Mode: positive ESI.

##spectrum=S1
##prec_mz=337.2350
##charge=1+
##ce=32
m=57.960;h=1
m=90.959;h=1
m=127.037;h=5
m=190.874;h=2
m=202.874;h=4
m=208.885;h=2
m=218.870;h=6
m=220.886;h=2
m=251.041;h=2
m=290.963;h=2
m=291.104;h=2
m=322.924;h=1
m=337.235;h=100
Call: Ion formula probably C18H34NaO4+. Another ion of the same compound would help confirm this. The spectrum may be mixed. It comes off at 13.8 min.

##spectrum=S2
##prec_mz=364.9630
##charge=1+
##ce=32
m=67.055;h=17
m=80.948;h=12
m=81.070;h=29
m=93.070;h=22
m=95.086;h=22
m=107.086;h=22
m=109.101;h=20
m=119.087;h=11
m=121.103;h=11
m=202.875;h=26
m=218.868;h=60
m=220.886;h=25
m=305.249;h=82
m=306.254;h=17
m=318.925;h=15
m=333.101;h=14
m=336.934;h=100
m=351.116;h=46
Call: Likely inorganic or metal-containing ion. This scan alone may not settle the call. The spectrum may be mixed. It comes off at 13.8 min.

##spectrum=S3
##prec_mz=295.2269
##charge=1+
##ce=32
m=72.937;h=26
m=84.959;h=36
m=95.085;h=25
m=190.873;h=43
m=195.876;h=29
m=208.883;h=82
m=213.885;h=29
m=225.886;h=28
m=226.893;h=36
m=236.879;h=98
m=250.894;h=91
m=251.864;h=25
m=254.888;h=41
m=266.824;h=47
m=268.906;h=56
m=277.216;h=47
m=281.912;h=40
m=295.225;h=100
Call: Losses from the precursor: H2O to 277.216. No confident formula. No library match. The spectrum may be mixed. It comes off at 13.9 min.

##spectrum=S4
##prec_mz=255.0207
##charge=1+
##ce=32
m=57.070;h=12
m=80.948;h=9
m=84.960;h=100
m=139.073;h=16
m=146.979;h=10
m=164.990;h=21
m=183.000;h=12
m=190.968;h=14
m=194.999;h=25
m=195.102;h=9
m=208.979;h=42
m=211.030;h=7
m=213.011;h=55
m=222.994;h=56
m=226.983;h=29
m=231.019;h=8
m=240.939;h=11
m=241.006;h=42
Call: Reads as calcium adduct ion (CaC6H15O6S+). It comes off at 13.9 min.

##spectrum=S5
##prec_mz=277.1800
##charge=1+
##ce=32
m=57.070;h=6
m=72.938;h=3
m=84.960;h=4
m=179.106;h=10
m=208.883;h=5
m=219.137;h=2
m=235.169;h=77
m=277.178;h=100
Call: Losses from the precursor: C2H2O to 235.169. Formula candidates: C17H25O3+ (score 0.78, explains 42%). Assuming C17H25O3+: peaks explained: 235.169 C15H23O2+, 179.106 C11H15O2+, 57.070 C4H9+. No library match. It comes off at 13.9 min.

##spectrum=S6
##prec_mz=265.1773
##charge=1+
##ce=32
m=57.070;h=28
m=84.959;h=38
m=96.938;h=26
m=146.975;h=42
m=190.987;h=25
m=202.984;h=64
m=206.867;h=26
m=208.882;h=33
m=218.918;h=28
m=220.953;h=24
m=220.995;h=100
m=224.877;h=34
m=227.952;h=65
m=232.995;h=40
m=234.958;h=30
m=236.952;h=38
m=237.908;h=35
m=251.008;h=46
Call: Fragments with one fitting formula: 57.070 C4H9+. No confident formula. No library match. It comes off at 13.9 min.

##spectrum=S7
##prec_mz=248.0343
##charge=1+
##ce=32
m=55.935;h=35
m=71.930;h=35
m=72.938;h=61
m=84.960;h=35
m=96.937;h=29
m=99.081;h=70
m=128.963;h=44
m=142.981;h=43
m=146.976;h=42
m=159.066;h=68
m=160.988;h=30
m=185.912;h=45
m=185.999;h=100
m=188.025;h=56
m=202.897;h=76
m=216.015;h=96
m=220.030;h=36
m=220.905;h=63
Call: Likely inorganic or metal-containing ion. The spectrum may be mixed. It comes off at 13.8 min.

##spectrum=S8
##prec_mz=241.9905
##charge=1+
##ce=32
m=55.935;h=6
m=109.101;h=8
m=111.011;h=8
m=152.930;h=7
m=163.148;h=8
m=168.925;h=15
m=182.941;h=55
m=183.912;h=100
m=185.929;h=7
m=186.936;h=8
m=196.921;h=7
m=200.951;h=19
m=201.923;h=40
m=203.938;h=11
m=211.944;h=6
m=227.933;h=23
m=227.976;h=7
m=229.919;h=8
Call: Likely inorganic or metal-containing ion. It comes off at 13.9 min.

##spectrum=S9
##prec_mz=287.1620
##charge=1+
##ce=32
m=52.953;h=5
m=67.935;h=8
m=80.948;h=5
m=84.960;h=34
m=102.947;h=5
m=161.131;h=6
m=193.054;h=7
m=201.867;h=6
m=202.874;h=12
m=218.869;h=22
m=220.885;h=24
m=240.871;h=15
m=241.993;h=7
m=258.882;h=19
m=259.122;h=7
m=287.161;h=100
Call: Ion formula probably C16H24NaO3+. Another ion of the same compound would help confirm this. Much of the strong signal is not assigned to this ion. It comes off at 13.8 min.

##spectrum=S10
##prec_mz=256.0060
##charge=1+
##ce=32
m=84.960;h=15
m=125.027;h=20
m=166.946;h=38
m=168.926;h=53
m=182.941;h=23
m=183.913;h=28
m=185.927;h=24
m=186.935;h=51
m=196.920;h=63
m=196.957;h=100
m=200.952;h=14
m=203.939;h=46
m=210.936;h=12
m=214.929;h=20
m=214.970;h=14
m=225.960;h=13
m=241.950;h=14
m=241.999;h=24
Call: Likely inorganic or metal-containing ion. It comes off at 13.9 min.

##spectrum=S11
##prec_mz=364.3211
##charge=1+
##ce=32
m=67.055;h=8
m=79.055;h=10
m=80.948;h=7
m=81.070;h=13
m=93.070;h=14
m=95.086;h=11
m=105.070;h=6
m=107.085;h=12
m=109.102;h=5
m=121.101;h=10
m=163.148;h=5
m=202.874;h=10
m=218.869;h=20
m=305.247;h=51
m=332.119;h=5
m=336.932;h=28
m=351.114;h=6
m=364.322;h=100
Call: Ion formula probably C23H42NO2+. The call may need more than this one scan. It comes off at 13.8 min.

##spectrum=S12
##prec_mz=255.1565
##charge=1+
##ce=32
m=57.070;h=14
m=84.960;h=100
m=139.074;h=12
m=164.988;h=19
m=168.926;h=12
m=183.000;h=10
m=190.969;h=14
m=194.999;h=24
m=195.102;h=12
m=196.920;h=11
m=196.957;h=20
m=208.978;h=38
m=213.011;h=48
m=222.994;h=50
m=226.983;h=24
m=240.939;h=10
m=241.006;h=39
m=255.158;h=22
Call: Fragments with one fitting formula: 57.070 C4H9+. No confident formula. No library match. The spectrum may be mixed. It comes off at 13.9 min.

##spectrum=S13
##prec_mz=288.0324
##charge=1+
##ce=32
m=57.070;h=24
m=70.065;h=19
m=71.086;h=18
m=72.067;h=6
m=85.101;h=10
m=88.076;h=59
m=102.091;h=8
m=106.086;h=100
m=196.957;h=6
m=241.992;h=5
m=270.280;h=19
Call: Fragments with one fitting formula: 85.101 C6H13+, 71.086 C5H11+, 70.065 C4H8N+, 57.070 C4H9+. Often a marker: 70.065 (proline immonium); isomers are possible. No confident formula. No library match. The spectrum may be mixed. It comes off at 13.8 min.

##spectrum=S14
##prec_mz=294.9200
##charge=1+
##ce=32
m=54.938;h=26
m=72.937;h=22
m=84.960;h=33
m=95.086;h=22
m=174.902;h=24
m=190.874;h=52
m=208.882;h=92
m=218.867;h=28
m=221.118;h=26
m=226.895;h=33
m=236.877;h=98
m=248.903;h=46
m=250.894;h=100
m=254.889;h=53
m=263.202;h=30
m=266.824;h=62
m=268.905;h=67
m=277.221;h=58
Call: Likely inorganic or metal-containing ion. The spectrum may be mixed. It comes off at 13.8 min.

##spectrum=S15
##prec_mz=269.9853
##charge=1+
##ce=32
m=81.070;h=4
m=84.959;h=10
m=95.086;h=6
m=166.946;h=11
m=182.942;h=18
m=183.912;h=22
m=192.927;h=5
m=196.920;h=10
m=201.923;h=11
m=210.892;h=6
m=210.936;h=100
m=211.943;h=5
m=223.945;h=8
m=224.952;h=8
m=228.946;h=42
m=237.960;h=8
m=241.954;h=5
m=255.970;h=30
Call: Likely inorganic or metal-containing ion. It comes off at 13.8 min.

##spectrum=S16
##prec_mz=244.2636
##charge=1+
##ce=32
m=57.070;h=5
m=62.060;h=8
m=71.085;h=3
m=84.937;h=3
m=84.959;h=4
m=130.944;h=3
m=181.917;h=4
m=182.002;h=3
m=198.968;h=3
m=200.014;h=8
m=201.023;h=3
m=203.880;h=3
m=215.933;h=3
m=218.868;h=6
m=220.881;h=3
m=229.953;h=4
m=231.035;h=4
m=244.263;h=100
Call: Ion C15H34NO+, likely [M+H]+ of C15H33NO; structure open. The spectrum may be mixed. It comes off at 13.8 min.

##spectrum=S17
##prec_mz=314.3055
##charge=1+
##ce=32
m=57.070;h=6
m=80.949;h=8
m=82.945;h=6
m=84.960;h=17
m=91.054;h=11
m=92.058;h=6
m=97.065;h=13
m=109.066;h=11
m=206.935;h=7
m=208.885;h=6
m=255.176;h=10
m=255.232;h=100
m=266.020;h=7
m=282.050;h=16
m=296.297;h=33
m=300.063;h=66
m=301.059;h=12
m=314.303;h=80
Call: Losses from the precursor: C3H9N to 255.232. Fragments with one fitting formula: 97.065 C6H9O+, 91.054 C7H7+, 57.070 C4H9+. No confident formula. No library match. The spectrum may be mixed. It comes off at 13.8 min.

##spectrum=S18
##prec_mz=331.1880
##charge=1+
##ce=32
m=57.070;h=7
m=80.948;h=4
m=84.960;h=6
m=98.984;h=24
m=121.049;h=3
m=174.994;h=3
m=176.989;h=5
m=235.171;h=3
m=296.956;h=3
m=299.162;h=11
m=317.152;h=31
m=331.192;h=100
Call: Losses from the precursor: CH4O to 299.162. Fragments with one fitting formula: 57.070 C4H9+. No confident formula. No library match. It comes off at 13.8 min.

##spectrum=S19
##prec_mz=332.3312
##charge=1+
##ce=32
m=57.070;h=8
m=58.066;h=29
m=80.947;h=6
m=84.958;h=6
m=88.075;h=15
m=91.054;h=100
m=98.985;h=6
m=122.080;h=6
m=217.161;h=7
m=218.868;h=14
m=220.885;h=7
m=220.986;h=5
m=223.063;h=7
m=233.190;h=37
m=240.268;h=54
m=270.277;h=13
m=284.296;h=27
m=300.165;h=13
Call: Fragments with one fitting formula: 91.054 C7H7+, 88.075 C4H10NO+, 58.066 C3H8N+, 57.070 C4H9+. Often a marker: 91.054 (benzyl or tropylium); isomers are possible. No confident formula. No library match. The spectrum may be mixed. It comes off at 13.8 min.

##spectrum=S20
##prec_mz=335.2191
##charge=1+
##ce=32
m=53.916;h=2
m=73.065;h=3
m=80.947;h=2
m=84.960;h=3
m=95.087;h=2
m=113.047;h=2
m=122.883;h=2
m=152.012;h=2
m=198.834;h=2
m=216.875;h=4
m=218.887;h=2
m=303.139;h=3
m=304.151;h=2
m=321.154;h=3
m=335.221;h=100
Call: Ion formula probably C18H32NaO4+. This scan alone may not settle the call. The spectrum may be mixed. It comes off at 13.9 min.

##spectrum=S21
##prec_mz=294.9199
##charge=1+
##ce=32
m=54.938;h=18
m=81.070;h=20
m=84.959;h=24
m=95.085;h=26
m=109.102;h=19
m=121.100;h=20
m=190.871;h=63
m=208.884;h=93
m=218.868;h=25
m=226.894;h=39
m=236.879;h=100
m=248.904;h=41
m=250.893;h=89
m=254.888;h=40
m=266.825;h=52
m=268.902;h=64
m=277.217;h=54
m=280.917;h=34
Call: Likely inorganic or metal-containing ion. The spectrum may be mixed. It comes off at 13.9 min.

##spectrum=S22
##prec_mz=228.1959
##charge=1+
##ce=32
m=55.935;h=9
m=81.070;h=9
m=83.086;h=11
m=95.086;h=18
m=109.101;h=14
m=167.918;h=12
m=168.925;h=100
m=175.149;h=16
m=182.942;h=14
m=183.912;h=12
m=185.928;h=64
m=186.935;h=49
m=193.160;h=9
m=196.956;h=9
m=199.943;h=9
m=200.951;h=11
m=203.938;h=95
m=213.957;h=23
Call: Ion formula probably C13H26NO2+. The call may need more than this one scan. Much of the strong signal is not assigned to this ion. The spectrum may be mixed. It comes off at 13.9 min.

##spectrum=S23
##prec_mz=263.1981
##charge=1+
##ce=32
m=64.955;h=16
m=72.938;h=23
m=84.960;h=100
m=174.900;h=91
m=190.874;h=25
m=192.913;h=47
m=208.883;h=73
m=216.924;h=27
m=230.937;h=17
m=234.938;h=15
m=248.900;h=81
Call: Likely inorganic or metal-containing ion. The spectrum may be mixed. It comes off at 13.8 min.

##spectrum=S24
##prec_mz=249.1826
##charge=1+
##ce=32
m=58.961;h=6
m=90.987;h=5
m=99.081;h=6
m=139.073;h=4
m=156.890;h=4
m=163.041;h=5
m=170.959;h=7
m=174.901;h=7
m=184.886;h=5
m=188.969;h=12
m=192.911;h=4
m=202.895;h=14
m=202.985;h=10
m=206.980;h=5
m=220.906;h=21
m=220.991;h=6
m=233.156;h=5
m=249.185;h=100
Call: Likely inorganic or metal-containing ion. The spectrum may be mixed. It comes off at 13.8 min.

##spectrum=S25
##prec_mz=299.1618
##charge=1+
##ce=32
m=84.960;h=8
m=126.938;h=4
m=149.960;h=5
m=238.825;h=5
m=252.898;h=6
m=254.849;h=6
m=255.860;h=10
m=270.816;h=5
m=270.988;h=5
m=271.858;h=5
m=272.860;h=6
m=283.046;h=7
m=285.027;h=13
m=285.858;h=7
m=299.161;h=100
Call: Ion formula C17H24NaO3+; adduct and structure open. This scan alone may not settle the call. It comes off at 13.9 min.

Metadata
Organism or sample type: Homo sapiens
Mass spectrometer: Thermo Q Exactive HF-X Orbitrap
Run type: standard
Material: NIST SRM 1950 blood plasma
Sample metadata: chromatography: Reversed phase; Acquity UPLC HSS T3 C18 (100 x 2.1mm, 1.8um)
Project: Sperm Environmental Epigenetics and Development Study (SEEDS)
